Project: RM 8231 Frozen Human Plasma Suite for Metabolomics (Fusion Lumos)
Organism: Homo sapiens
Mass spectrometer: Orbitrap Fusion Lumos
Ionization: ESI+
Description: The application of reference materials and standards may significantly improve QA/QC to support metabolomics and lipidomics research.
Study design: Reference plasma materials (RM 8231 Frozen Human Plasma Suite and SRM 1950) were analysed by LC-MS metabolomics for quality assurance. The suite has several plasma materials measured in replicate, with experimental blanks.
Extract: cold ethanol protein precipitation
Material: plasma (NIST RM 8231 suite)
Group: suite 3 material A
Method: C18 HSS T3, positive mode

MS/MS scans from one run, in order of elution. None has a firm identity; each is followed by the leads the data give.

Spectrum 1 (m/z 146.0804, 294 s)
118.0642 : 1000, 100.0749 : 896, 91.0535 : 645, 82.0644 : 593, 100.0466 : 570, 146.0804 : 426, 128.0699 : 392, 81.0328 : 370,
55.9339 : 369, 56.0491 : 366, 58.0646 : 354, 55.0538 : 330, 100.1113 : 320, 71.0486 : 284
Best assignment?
Tentative composition C6H12NO3+. Estimated probability 0.51.

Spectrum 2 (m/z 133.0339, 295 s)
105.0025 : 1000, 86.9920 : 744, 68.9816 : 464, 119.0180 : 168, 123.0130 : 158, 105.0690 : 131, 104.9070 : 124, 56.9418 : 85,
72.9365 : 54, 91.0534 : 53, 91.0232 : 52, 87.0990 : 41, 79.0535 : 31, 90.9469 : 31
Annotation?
Reads as magnesium adduct ion (MgC3H9O4+). Estimated probability 0.97.

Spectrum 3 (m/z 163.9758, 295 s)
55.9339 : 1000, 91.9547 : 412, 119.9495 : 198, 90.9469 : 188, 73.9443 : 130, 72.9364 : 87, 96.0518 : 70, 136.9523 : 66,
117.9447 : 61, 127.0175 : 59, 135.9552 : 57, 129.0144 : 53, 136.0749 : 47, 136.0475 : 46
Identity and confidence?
Likely inorganic or metal-containing ion. Estimated probability 0.80.

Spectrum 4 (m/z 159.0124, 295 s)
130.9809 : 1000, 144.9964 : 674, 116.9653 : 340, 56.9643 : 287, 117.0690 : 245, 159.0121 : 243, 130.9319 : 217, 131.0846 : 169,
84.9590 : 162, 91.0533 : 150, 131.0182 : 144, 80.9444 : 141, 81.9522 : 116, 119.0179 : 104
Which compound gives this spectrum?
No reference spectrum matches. No formula scored well. Mass differences fit CO to 131.0182, C2H4 to 130.9809, C3H6 to 116.9653.

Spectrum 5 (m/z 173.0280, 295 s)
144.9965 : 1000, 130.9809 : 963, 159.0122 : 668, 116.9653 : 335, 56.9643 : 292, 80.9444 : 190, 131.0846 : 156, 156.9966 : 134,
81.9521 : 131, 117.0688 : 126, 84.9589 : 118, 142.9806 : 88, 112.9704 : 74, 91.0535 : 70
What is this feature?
Likely inorganic or metal-containing ion. This scan alone may not settle the call. Estimated probability 0.78.

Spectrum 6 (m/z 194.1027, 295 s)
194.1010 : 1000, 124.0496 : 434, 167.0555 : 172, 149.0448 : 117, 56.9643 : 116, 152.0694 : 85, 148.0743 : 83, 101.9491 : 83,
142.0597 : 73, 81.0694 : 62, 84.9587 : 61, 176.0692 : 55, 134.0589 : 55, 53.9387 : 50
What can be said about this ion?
Likely formula C8H11N5O ([M+H]+, ion C8H12N5O+).

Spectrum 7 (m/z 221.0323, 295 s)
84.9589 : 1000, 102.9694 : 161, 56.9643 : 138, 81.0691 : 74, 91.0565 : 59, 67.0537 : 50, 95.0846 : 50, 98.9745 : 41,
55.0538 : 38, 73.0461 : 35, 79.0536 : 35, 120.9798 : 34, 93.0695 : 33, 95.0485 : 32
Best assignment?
Reads as calcium adduct ion (CaC6H13O6+). Estimated probability 0.55.

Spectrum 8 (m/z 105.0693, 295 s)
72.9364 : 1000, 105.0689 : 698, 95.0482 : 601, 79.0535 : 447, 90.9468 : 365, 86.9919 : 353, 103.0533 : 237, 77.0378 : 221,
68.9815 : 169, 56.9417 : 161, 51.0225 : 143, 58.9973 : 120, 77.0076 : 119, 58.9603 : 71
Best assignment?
Tentative composition C8H9+. Much of the strong signal is not assigned to this ion.
